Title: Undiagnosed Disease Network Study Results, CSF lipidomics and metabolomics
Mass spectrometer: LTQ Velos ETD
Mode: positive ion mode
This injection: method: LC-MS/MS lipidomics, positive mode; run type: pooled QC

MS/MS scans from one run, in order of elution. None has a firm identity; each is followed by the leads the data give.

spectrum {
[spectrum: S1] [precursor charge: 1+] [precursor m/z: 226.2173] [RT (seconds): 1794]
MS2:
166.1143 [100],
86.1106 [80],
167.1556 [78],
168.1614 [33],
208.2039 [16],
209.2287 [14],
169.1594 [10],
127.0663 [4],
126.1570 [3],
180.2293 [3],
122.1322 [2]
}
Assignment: Ion formula probably C14H28NO+. This scan alone may not settle the call.

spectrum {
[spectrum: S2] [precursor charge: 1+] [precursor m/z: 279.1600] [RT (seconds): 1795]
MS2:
149.0239 [100] C8H5O3+,
219.1851 [3]
}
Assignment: Ion C16H23O4+, likely [M+H]+ of C16H22O4; structure open. Class: Benzene and substituted derivatives.
Candidates for C16H22O4 [M+H]+, with the chance of each: Dibutyl phthalate, CCCCOC(=O)c1ccccc1C(=O)OCCCC, p=30%; Diisobutyl phthalate, CC(C)COC(=O)c1ccccc1C(=O)OCC(C)C, p=6%; Octyl hydrogen phthalate, CCCCCCCCOC(=O)c1ccccc1C(=O)O, p=6%; other, p=58%

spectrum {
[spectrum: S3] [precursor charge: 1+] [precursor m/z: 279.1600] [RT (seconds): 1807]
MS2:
149.0241 [100] C8H5O3+,
279.1573 [9] C16H23O4+ (precursor),
180.1750 [2]
}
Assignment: Ion C16H23O4+, likely [M+H]+ of C16H22O4; structure open. Class: Benzene and substituted derivatives.
Candidates for C16H22O4 [M+H]+, with the chance of each: Dibutyl phthalate, CCCCOC(=O)c1ccccc1C(=O)OCCCC, p=30%; Diisobutyl phthalate, CC(C)COC(=O)c1ccccc1C(=O)OCC(C)C, p=7%; Octyl hydrogen phthalate, CCCCCCCCOC(=O)c1ccccc1C(=O)O, p=6%; other, p=57%

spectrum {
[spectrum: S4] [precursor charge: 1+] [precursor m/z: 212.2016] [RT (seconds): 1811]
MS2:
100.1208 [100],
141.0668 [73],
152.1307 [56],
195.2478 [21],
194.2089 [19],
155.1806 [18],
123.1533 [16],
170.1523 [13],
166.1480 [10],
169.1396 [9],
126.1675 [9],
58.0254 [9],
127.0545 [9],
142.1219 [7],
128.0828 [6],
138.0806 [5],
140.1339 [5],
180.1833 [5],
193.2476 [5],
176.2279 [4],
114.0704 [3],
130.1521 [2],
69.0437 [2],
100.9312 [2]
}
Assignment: Ion formula probably C13H26NO+. This scan alone may not settle the call.

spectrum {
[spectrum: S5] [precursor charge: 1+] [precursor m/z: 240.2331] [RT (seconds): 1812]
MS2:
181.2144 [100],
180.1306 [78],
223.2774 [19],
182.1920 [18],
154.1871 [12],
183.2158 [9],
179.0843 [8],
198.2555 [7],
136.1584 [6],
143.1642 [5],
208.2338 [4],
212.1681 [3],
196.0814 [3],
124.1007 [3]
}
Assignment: Ion formula probably C15H30NO+. This scan alone may not settle the call.

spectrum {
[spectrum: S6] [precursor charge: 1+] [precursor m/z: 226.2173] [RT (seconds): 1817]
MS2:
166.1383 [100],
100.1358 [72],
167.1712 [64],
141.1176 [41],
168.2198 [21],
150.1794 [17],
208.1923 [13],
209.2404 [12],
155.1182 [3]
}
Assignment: Ion formula probably C14H28NO+. This scan alone may not settle the call.

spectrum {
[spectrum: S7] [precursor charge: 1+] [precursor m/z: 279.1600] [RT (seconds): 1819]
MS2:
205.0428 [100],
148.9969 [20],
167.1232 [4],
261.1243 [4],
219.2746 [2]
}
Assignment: The ion is C16H23O4+. This scan alone may not settle the call. Some main peaks are unassigned, so the spectrum may be mixed.

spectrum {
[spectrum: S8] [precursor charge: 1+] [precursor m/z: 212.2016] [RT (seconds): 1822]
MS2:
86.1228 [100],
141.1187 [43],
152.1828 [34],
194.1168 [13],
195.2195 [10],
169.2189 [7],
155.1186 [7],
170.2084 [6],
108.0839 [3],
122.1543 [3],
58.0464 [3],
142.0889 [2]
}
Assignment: Ion formula probably C13H26NO+. This scan alone may not settle the call.

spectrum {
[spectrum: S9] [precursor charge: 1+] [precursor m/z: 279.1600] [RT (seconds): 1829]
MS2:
149.0241 [100] C8H5O3+,
279.1568 [8],
219.1868 [3]
}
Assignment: Ion C16H23O4+, likely [M+H]+ of C16H22O4; structure open. Class: Benzene and substituted derivatives.
Candidates for C16H22O4 [M+H]+, with the chance of each: Dibutyl phthalate, CCCCOC(=O)c1ccccc1C(=O)OCCCC, p=30%; Diisobutyl phthalate, CC(C)COC(=O)c1ccccc1C(=O)OCC(C)C, p=11%; MEHP, CCCCC(CC)COC(=O)c1ccccc1C(=O)O, p=7%; Octyl hydrogen phthalate, CCCCCCCCOC(=O)c1ccccc1C(=O)O, p=5%; other, p=47%

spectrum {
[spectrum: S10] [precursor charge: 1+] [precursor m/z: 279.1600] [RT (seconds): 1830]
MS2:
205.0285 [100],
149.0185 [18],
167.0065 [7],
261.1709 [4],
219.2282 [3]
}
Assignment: The ion is C16H23O4+. This scan alone may not settle the call. Some main peaks are unassigned, so the spectrum may be mixed.

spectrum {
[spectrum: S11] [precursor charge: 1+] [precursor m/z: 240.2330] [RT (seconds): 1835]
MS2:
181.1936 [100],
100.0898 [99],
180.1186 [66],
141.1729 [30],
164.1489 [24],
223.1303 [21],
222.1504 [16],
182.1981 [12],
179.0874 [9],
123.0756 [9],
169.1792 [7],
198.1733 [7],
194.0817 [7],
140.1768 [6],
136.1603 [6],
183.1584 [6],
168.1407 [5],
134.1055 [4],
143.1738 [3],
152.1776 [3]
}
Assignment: Ion formula probably C15H30NO+. This scan alone may not settle the call.

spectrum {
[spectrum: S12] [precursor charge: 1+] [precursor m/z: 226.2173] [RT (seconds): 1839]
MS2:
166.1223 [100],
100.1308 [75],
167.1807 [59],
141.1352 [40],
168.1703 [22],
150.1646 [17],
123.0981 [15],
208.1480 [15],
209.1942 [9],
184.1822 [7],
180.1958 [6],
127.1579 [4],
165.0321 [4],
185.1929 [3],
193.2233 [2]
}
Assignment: Ion formula probably C14H28NO+. This scan alone may not settle the call.

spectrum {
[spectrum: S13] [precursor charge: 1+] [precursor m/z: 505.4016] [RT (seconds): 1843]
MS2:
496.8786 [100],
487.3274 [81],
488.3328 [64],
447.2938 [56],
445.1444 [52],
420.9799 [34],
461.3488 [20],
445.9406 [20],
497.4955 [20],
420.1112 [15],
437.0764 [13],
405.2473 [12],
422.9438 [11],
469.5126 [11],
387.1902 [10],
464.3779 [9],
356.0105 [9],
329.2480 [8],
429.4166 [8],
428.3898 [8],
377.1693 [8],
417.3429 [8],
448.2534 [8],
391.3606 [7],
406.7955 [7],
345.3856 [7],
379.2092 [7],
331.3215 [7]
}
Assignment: Ion formula probably C30H53N2O4+. This scan alone may not settle the call.

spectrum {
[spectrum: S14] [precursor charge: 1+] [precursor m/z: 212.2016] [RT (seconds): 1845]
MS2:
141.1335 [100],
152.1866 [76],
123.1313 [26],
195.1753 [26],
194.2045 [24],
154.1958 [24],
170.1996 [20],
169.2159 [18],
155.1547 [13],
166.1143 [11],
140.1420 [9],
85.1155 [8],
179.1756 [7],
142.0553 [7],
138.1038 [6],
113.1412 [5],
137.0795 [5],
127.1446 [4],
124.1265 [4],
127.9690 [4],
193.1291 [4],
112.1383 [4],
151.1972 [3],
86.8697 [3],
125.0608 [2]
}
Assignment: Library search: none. No confident formula. Neutral losses: NH3 to 195.1753. By mass alone: 155.1547 C9H19N2+.

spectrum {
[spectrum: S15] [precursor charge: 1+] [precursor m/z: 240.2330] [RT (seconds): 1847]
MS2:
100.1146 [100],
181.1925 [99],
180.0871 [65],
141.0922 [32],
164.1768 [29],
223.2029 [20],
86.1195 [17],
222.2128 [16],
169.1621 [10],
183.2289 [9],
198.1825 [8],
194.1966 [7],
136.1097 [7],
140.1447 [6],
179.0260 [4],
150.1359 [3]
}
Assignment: Ion formula probably C15H30NO+. This scan alone may not settle the call.

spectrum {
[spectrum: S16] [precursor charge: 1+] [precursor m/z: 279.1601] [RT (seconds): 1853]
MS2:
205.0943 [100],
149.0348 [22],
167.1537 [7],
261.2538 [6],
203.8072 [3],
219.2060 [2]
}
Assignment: The ion is C16H23O4+. This scan alone may not settle the call. Some main peaks are unassigned, so the spectrum may be mixed.

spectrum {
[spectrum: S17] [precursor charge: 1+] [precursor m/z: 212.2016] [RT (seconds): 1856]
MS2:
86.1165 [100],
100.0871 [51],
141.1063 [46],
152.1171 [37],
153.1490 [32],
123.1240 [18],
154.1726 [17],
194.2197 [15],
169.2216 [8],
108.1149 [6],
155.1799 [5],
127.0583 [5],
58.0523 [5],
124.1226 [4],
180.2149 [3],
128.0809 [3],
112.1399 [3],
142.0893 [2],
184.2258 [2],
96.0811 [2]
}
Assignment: Ion formula probably C13H26NO+. This scan alone may not settle the call.

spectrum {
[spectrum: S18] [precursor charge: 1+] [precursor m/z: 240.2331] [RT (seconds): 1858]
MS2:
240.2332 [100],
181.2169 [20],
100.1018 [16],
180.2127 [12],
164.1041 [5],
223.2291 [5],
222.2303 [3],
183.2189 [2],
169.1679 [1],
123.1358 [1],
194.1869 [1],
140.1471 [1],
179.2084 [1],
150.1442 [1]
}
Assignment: Ion formula probably C15H30NO+. This scan alone may not settle the call.

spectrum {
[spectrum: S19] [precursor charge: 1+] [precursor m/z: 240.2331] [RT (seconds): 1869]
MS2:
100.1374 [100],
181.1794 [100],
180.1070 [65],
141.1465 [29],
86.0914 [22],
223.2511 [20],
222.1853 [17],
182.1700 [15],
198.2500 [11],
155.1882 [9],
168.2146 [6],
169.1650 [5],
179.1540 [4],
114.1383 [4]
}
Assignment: Ion formula probably C15H30NO+. This scan alone may not settle the call.
